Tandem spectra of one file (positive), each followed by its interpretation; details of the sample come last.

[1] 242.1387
80.049 58 C5H6N+ (C7H14O4 lost)
88.039 99 C3H6NO2+ (C9H14O2 lost)
93.070 25
95.086 135 C7H11+ (C5H9NO4 lost)
108.081 30
122.096 999 C8H12N+ (C4H8O4 lost)
123.080 39
126.055 37
140.071 27
150.091 97 C9H12NO+ (C3H8O3 lost)
168.102 54 C9H14NO2+ (C3H6O2 lost)
182.118 876 C10H16NO2+ (C2H4O2 lost)
210.113 38
242.139 536 C12H20NO4+ (precursor)
Call: Tentatively C=C(C)C1CNC(C(=O)OC)C1CC(=O)OC (C12H19NO4, [M+H]+). Class: Carboxylic acids and derivatives. Estimated probability 0.63. Elutes at 5.7 min.
Structure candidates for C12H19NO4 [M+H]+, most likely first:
C=C(C)C1CNC(C(=O)OC)C1CC(=O)OC: 63%
not listed: 37%

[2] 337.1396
123.055 89 C6H7N2O+
173.096 80 C12H13O+ (C4H8N2O5 lost)
189.092 73 C12H13O2+ (C4H8N2O4 lost)
231.102 74 C14H15O3+ (C2H6N2O3 lost)
245.129 70 C14H17N2O2+ (C2H4O4 lost)
259.108 101 C14H15N2O3+ (C2H6O3 lost)
277.119 140
287.103 103 C15H15N2O4+ (CH6O2 lost)
291.135 132 C15H19N2O4+ (CH2O2 lost)
305.113 246 C15H17N2O5+ (CH4O lost)
305.150 98
319.130 401
320.113 108 C16H18NO6+ (NH3 lost)
337.140 999 C16H21N2O6+ (precursor)
Call: Likely formula C16H20N2O6 ([M+H]+, ion C16H21N2O6+). Estimated probability 0.71. Elutes at 5.6 min.

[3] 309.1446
103.039 57 C4H7O3+
120.081 194 C8H10N+ (C7H11NO5 lost)
138.092 120 C8H12NO+ (C7H9NO4 lost)
162.076 88 C6H12NO4+ (C9H9NO lost)
203.107 57 C13H15O2+ (C2H6N2O3 lost)
217.086 70 C13H13O3+ (C2H8N2O2 lost)
231.113 66 C13H15N2O2+ (C2H6O3 lost)
249.124 62 C13H17N2O3+ (C2H4O2 lost)
263.140 53 C14H19N2O3+ (CH2O2 lost)
277.118 133 C14H17N2O4+ (CH4O lost)
291.098 134
291.134 279 C15H19N2O4+ (H2O lost)
292.118 74 C15H18NO5+ (NH3 lost)
309.145 999 C15H21N2O5+ (precursor)
Call: Likely formula C15H20N2O5 ([M+H]+, ion C15H21N2O5+). Estimated probability 0.83. Elutes at 5.5 min.

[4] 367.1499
111.044 52 C6H7O2+
187.076 61 C12H11O2+ (C5H12N2O5 lost)
189.091 55 C12H13O2+ (C5H10N2O5 lost)
216.102 51 C13H14NO2+ (C4H9NO5 lost)
259.097 70 C15H15O4+ (C2H8N2O3 lost)
285.113 55
304.119 54 C16H18NO5+ (CH5NO2 lost)
305.150 60 C16H21N2O4+ (CH2O3 lost)
321.097 65 C16H17O7+ (CH6N2 lost)
321.146 59
335.125 172 C16H19N2O6+ (CH4O lost)
349.104 167
349.141 390
367.150 999 C17H23N2O7+ (precursor)
Call: Likely formula C17H22N2O7 ([M+H]+, ion C17H23N2O7+). Estimated probability 0.77. Elutes at 4.9 min.

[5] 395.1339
173.096 466 C12H13O+
227.107 487 C15H15O2+ (C4H8O7 lost)
243.102 651 C15H15O3+ (C4H8O6 lost)
257.118 560 C16H17O3+ (C3H6O6 lost)
271.096 538 C16H15O4+ (C3H8O5 lost)
289.107 517 C16H17O5+ (C3H6O4 lost)
313.108 567 C18H17O5+ (CH6O4 lost)
331.118 775 C18H19O6+ (CH2O2 + H2O lost)
359.113 529 C19H19O7+ (2 H2O lost)
363.119 999
363.156 582
377.123 734 C19H21O8+ (H2O lost)
377.135 671
377.172 565
Call: Ion formula probably C19H23O9+. Estimated probability 0.81. Elutes at 6.0 min.

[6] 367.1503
83.049 235 C5H7O+
215.107 115 C14H15O2+ (C3H8N2O5 lost)
243.102 163 C15H15O3+ (C2H8N2O4 lost)
289.119 156 C15H17N2O4+ (C2H6O3 lost)
303.086 117 C16H15O6+ (CH8N2O lost)
303.123 137
307.130 146 C15H19N2O5+ (C2H4O2 lost)
317.115 128
331.118 142
335.125 351 C16H19N2O6+ (CH4O lost)
349.104 136
349.142 582
350.125 125 C17H20NO7+ (NH3 lost)
367.151 999 C17H23N2O7+ (precursor)
Call: Ion formula probably C17H23N2O7+. A better scan would help confirm this. Estimated probability 0.75. Elutes at 5.5 min.

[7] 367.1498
173.096 97 C12H13O+ (C5H10N2O6 lost)
189.091 96 C12H13O2+ (C5H10N2O5 lost)
229.086 94 C14H13O3+ (C3H10N2O4 lost)
261.112 55 C15H17O4+ (C2H6N2O3 lost)
289.119 95 C15H17N2O4+ (C2H6O3 lost)
303.086 97 C16H15O6+ (CH8N2O lost)
303.123 103
307.130 110 C15H19N2O5+ (C2H4O2 lost)
317.113 95 C16H17N2O5+ (CH6O2 lost)
335.124 153 C16H19N2O6+ (CH4O lost)
349.103 139
349.142 353
350.124 118 C17H20NO7+ (NH3 lost)
367.151 999 C17H23N2O7+ (precursor)
Call: Ion formula probably C17H23N2O7+. A better scan would help confirm this. Estimated probability 0.87. Elutes at 5.3 min.

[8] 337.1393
161.096 56 C11H13O+ (C5H8N2O5 lost)
164.071 58 C9H10NO2+ (C7H11NO4 lost)
231.102 61 C14H15O3+ (C2H6N2O3 lost)
259.108 93 C14H15N2O3+ (C2H6O3 lost)
277.120 120
287.104 65 C15H15N2O4+ (CH6O2 lost)
291.087 57 C15H15O6+ (CH6N2 lost)
291.134 82 C15H19N2O4+ (CH2O2 lost)
305.113 219 C15H17N2O5+ (CH4O lost)
305.150 89
319.130 336
319.166 72
320.114 60 C16H18NO6+ (NH3 lost)
337.140 999 C16H21N2O6+ (precursor)
Call: Ion formula C16H21N2O6+; adduct and structure open. Estimated probability 0.93. Elutes at 5.5 min.

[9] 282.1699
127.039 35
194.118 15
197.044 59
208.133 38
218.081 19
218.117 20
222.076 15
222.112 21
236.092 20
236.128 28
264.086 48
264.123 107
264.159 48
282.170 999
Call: Ion formula probably C15H24NO4+. Elutes at 4.8 min.

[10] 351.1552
220.097 33 C12H14NO3+ (C5H9NO3 lost)
231.101 31 C14H15O3+ (C3H8N2O3 lost)
245.117 36 C15H17O3+ (C2H6N2O3 lost)
259.096 53 C15H15O4+ (C2H8N2O2 lost)
301.117 68 C16H17N2O4+ (CH6O2 lost)
305.101 68 C16H17O6+ (CH6N2 lost)
305.115 31
305.150 33 C16H21N2O4+ (CH2O2 lost)
315.098 32
319.092 31
319.129 108 C16H19N2O5+ (CH4O lost)
333.108 115
333.145 250 C17H21N2O5+ (H2O lost)
351.155 999 C17H23N2O6+ (precursor)
Call: Ion formula probably C17H23N2O6+. Estimated probability 0.56. Elutes at 5.2 min.

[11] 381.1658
120.081 221 C8H10N+
203.107 67 C13H15O2+ (C5H10N2O5 lost)
213.092 62 C14H13O2+ (C4H12N2O5 lost)
215.070 90 C13H11O3+ (C5H14N2O4 lost)
229.086 111 C14H13O3+ (C4H12N2O4 lost)
243.102 62 C15H15O3+ (C3H10N2O4 lost)
271.097 60 C16H15O4+ (C2H10N2O3 lost)
317.101 108 C17H17O6+ (CH8N2O lost)
335.110 70
349.139 141 C17H21N2O6+ (CH4O lost)
363.119 190
363.159 258
364.139 110 C18H22NO7+ (NH3 lost)
381.167 999 C18H25N2O7+ (precursor)
Call: Ion formula probably C18H25N2O7+. A better scan would help confirm this. Estimated probability 0.72. Elutes at 5.5 min.

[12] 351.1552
120.081 70 C8H10N+
159.080 51 C11H11O+ (C6H12N2O5 lost)
189.091 62 C12H13O2+ (C5H10N2O4 lost)
273.124 65 C15H17N2O3+ (C2H6O3 lost)
277.118 62 C14H17N2O4+ (C3H6O2 lost)
287.128 55
291.134 68 C15H19N2O4+ (C2H4O2 lost)
305.150 82 C16H21N2O4+ (CH2O2 lost)
310.128 87 C15H20NO6+ (C2H3N lost)
319.129 208 C16H19N2O5+ (CH4O lost)
333.109 119
333.145 304 C17H21N2O5+ (H2O lost)
334.129 56 C17H20NO6+ (NH3 lost)
351.156 999 C17H23N2O6+ (precursor)
Call: Ion formula probably C17H23N2O6+. A better scan would help confirm this. Estimated probability 0.87. Elutes at 5.5 min.

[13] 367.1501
120.081 152 C8H10N+
163.076 61 C10H11O2+
164.071 78 C9H10NO2+
182.081 67 C9H12NO3+ (C8H11NO4 lost)
217.087 55 C13H13O3+ (C4H10N2O4 lost)
262.107 63 C14H16NO4+ (C3H7NO3 lost)
285.111 57
321.110 63
321.147 102
335.125 70 C16H19N2O6+ (CH4O lost)
349.106 302
349.141 370 C17H21N2O6+ (H2O lost)
350.124 56 C17H20NO7+ (NH3 lost)
367.150 999 C17H23N2O7+ (precursor)
Call: Ion formula probably C17H23N2O7+. Estimated probability 0.54. Elutes at 4.7 min.

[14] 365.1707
175.076 367 C11H11O2+ (C7H14N2O4 lost)
187.075 337 C12H11O2+ (C6H14N2O4 lost)
201.092 364 C13H13O2+ (C5H12N2O4 lost)
215.107 386 C14H15O2+ (C4H10N2O4 lost)
243.102 412 C15H15O3+ (C3H10N2O3 lost)
257.118 409 C16H17O3+ (C2H8N2O3 lost)
285.112 467 C17H17O4+ (CH8N2O2 lost)
289.119 336 C15H17N2O4+ (C3H8O2 lost)
303.123 449 C17H19O5+ (CH6N2O lost)
321.097 335
331.118 360
335.125 999 C16H19N2O6+ (C2H6 lost)
349.144 856
349.177 365
Call: Likely formula C18H21NO6 ([M+NH4]+, ion C18H25N2O6+). Estimated probability 0.76. Elutes at 5.8 min.

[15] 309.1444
120.081 205 C8H10N+ (C7H11NO5 lost)
123.079 96
124.076 40 C7H10NO+ (C8H11NO4 lost)
162.076 72 C6H12NO4+ (C9H9NO lost)
231.113 37 C13H15N2O2+ (C2H6O3 lost)
246.112 44 C14H16NO3+ (CH5NO2 lost)
259.107 47 C14H15N2O3+ (CH6O2 lost)
263.139 63 C14H19N2O3+ (CH2O2 lost)
264.123 57 C14H18NO4+ (CH3NO lost)
273.124 71 C15H17N2O3+ (2 H2O lost)
277.118 63 C14H17N2O4+ (CH4O lost)
291.098 128
291.134 254 C15H19N2O4+ (H2O lost)
309.144 999 C15H21N2O5+ (precursor)
Call: Ion formula C15H21N2O5+; adduct and structure open. A better scan would help confirm this. Estimated probability 0.92. Elutes at 5.0 min.

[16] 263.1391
74.060 16 C3H8NO+ (C11H11NO2 lost)
87.044 15 C4H7O2+ (C10H12N2O lost)
115.039 64 C5H7O3+ (C9H12N2 lost)
200.108 29 C13H14NO+ (CH5NO2 lost)
203.082 20 C11H11N2O2+ (C3H8O lost)
203.118 32 C12H15N2O+ (C2H4O2 lost)
217.086 21 C13H13O3+ (CH6N2 lost)
217.097 36 C12H13N2O2+ (C2H6O lost)
217.133 36 C13H17N2O+ (CH2O2 lost)
218.118 15 C13H16NO2+ (CH3NO lost)
231.113 34 C13H15N2O2+ (CH4O lost)
245.092 189
245.128 158 C14H17N2O2+ (H2O lost)
263.138 999 C14H19N2O3+ (precursor)
Call: Likely formula C14H18N2O3 ([M+H]+, ion C14H19N2O3+). Estimated probability 0.80. Elutes at 4.8 min.

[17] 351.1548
173.096 69 C12H13O+ (C5H10N2O5 lost)
185.096 74 C13H13O+ (C4H10N2O5 lost)
189.092 71 C12H13O2+ (C5H10N2O4 lost)
199.112 57 C14H15O+ (C3H8N2O5 lost)
203.107 67 C13H15O2+ (C4H8N2O4 lost)
247.097 41 C14H15O4+ (C3H8N2O2 lost)
259.097 77 C15H15O4+ (C2H8N2O2 lost)
287.127 58
291.135 98 C15H19N2O4+ (C2H4O2 lost)
305.102 84 C16H17O6+ (CH6N2 lost)
319.130 210 C16H19N2O5+ (CH4O lost)
333.110 83
333.147 205
351.156 999 C17H23N2O6+ (precursor)
Call: Ion formula probably C17H23N2O6+. Estimated probability 0.75. Elutes at 5.6 min.

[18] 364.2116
70.065 12 C4H8N+
86.097 11 C5H12N+
124.112 33 C8H14N+
154.087 10 C8H12NO2+
194.118 31 C11H16NO2+ (C9H14O3 lost)
318.133 11
323.124 26
323.161 11
332.186 193 C19H26NO4+ (CH4O lost)
346.129 9
346.142 10
346.163 12
346.201 22 C20H28NO4+ (H2O lost)
364.212 999 C20H30NO5+ (precursor)
Call: Likely formula C20H29NO5 ([M+H]+, ion C20H30NO5+). Estimated probability 0.74. Elutes at 5.4 min.

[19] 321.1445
188.107 83 C12H14NO+ (C4H7NO4 lost)
201.091 41 C13H13O2+ (C3H8N2O3 lost)
229.086 26 C14H13O3+ (C2H8N2O2 lost)
259.108 27 C14H15N2O3+ (C2H6O2 lost)
261.124 27 C14H17N2O3+ (C2H4O2 lost)
275.091 44 C15H15O5+ (CH6N2 lost)
275.103 41 C14H15N2O4+ (C2H6O lost)
275.127 26
277.119 41 C14H17N2O4+ (C2H4O lost)
280.118 57 C14H18NO5+ (C2H3N lost)
289.118 87 C15H17N2O4+ (CH4O lost)
303.099 42
303.135 158
321.145 999 C16H21N2O5+ (precursor)
Call: Ion formula C16H21N2O5+; adduct and structure open. Estimated probability 0.93. Elutes at 5.4 min.

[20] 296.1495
124.076 86 C7H10NO+ (C8H12O4 lost)
139.039 101 C7H7O3+ (C8H15NO2 lost)
192.102 120 C11H14NO2+ (C4H8O3 lost)
215.055 99
222.149 108 C13H20NO2+ (C2H2O3 lost)
232.097 128 C13H14NO3+ (C2H8O2 lost)
236.091 87 C12H14NO4+ (C3H8O lost)
250.108 204 C13H16NO4+ (C2H6O lost)
250.143 176 C14H20NO3+ (CH2O2 lost)
264.086 116
278.103 312
278.138 187
278.174 165
296.149 999 C15H22NO5+ (precursor)
Call: Likely formula C15H21NO5 ([M+H]+, ion C15H22NO5+). Estimated probability 0.81. Elutes at 5.5 min.

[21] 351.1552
86.097 34 C5H12N+
203.070 30 C12H11O3+ (C5H12N2O3 lost)
217.086 63 C13H13O3+ (C4H10N2O3 lost)
261.124 27 C14H17N2O3+ (C3H6O3 lost)
262.108 28 C14H16NO4+ (C3H7NO2 lost)
289.119 32 C15H17N2O4+ (C2H6O2 lost)
301.119 30 C16H17N2O4+ (CH6O2 lost)
305.115 120
305.150 76 C16H21N2O4+ (CH2O2 lost)
315.134 95 C17H19N2O4+ (2 H2O lost)
319.129 81 C16H19N2O5+ (CH4O lost)
333.110 172
333.145 303 C17H21N2O5+ (H2O lost)
351.155 999 C17H23N2O6+ (precursor)
Call: Ion formula probably C17H23N2O6+. Estimated probability 0.90. Elutes at 4.9 min.

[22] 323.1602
96.081 75 C6H10N+
114.092 85 C6H12NO+
205.097 78 C11H13N2O2+ (C5H10O3 lost)
210.169 128
231.102 77 C14H15O3+ (C2H8N2O2 lost)
234.113 68 C13H16NO3+ (C3H7NO2 lost)
245.129 192 C14H17N2O2+ (C2H6O3 lost)
273.124 168 C15H17N2O3+ (CH6O2 lost)
277.106 65 C15H17O5+ (CH6N2 lost)
277.120 104
291.134 229 C15H19N2O4+ (CH4O lost)
305.115 178
305.150 292 C16H21N2O4+ (H2O lost)
323.160 999 C16H23N2O5+ (precursor)
Call: Ion formula probably C16H23N2O5+. A better scan would help confirm this. Estimated probability 0.88. Elutes at 5.6 min.

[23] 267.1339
87.044 31 C4H7O2+ (C9H12N2O2 lost)
103.039 157 C4H7O3+ (C9H12N2O lost)
103.075 34 C5H11O2+ (C8H8N2O2 lost)
124.076 58 C7H10NO+ (C6H9NO3 lost)
167.081 58 C8H11N2O2+ (C5H8O2 lost)
193.097 54 C10H13N2O2+ (C3H6O2 lost)
204.102 58 C12H14NO2+ (CH5NO2 lost)
217.097 78 C12H13N2O2+ (CH6O2 lost)
221.128 63 C12H17N2O2+ (CH2O2 lost)
235.108 185 C12H15N2O3+ (CH4O lost)
249.086 58
249.122 174
250.107 138 C13H16NO4+ (NH3 lost)
267.134 999 C13H19N2O4+ (precursor)
Call: Likely formula C13H18N2O4 ([M+H]+, ion C13H19N2O4+). Estimated probability 0.83. Elutes at 4.8 min.

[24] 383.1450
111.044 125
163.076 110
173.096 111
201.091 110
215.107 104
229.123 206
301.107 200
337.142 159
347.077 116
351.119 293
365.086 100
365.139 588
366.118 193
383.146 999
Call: Losses from the precursor: NH3 to 366.118, CH4O to 351.119. Fragments with one fitting formula: 111.044 C6H7O2+. Formula: undetermined. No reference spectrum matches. Elutes at 5.3 min.

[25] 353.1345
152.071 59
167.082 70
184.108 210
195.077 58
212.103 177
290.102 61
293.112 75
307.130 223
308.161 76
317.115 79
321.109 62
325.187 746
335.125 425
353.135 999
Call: Ion formula probably C16H21N2O7+. A better scan would help confirm this. Elutes at 4.8 min.

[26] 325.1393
124.076 143 C7H10NO+
182.082 176 C9H12NO3+ (C6H9NO3 lost)
216.102 123 C13H14NO2+ (C2H7NO4 lost)
219.102 151 C13H15O3+ (C2H6N2O3 lost)
233.129 135 C13H17N2O2+ (C2H4O4 lost)
248.129 161 C14H18NO3+ (CH3NO3 lost)
265.119 181 C13H17N2O4+ (C2H4O2 lost)
279.135 185 C14H19N2O4+ (CH2O2 lost)
280.119 210 C14H18NO5+ (CH3NO lost)
293.113 347 C14H17N2O5+ (CH4O lost)
307.131 466
307.166 194
308.114 148 C15H18NO6+ (NH3 lost)
325.141 999 C15H21N2O6+ (precursor)
Call: Ion formula probably C15H21N2O6+. Estimated probability 0.86. Elutes at 5.7 min.

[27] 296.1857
87.044 84 C4H7O2+
89.060 83
103.039 212 C4H7O3+ (C12H19NO lost)
131.070 61 C6H11O3+ (C10H15NO lost)
133.086 51
177.113 40
222.149 44 C13H20NO2+ (C3H6O2 lost)
232.096 42
250.107 44
264.123 39
278.102 74
278.138 90
279.145 51
296.186 999 C16H26NO4+ (precursor)
Call: Likely formula C16H25NO4 ([M+H]+, ion C16H26NO4+). Estimated probability 0.72. Elutes at 5.7 min.

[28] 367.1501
69.034 141 C4H5O+
87.044 118 C4H7O2+
110.060 66 C6H8NO+
111.044 115 C6H7O2+
164.071 115 C9H10NO2+
189.091 67 C12H13O2+ (C5H10N2O5 lost)
257.116 94 C16H17O3+ (CH6N2O4 lost)
285.076 122 C16H13O5+ (CH10N2O2 lost)
289.119 67 C15H17N2O4+ (C2H6O3 lost)
307.129 62 C15H19N2O5+ (C2H4O2 lost)
335.124 193 C16H19N2O6+ (CH4O lost)
349.106 94
349.142 331
367.151 999 C17H23N2O7+ (precursor)
Call: Ion formula probably C17H23N2O7+. Estimated probability 0.57. Elutes at 5.2 min.

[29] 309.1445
124.076 55 C7H10NO+ (C8H11NO4 lost)
138.091 54 C8H12NO+ (C7H9NO4 lost)
231.113 77 C13H15N2O2+ (C2H6O3 lost)
246.113 74 C14H16NO3+ (CH5NO2 lost)
247.144 70 C14H19N2O2+ (CH2O3 lost)
263.140 92 C14H19N2O3+ (CH2O2 lost)
265.155 162 C14H21N2O3+ (CO2 lost)
273.123 54 C15H17N2O3+ (2 H2O lost)
274.107 65 C15H16NO4+ (H2O + NH3 lost)
277.119 112 C14H17N2O4+ (CH4O lost)
291.098 132
291.134 293 C15H19N2O4+ (H2O lost)
292.117 57 C15H18NO5+ (NH3 lost)
309.145 999 C15H21N2O5+ (precursor)
Call: Ion formula probably C15H21N2O5+. Estimated probability 0.89. Elutes at 5.3 min.

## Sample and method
Listed for the study as a whole: Synechococcus, environmental samples
Mass spectrometer: Q Exactive
Preparation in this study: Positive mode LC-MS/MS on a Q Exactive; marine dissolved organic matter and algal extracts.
Study design: Interlaboratory comparison of LC-MS/MS profiling of marine dissolved organic matter and algal extracts. Samples from one lab were run in positive mode with replicate injections.
Method: positive mode MS/MS, Q Exactive
Title: DOM Interlab-LCMS 2021 - lab22
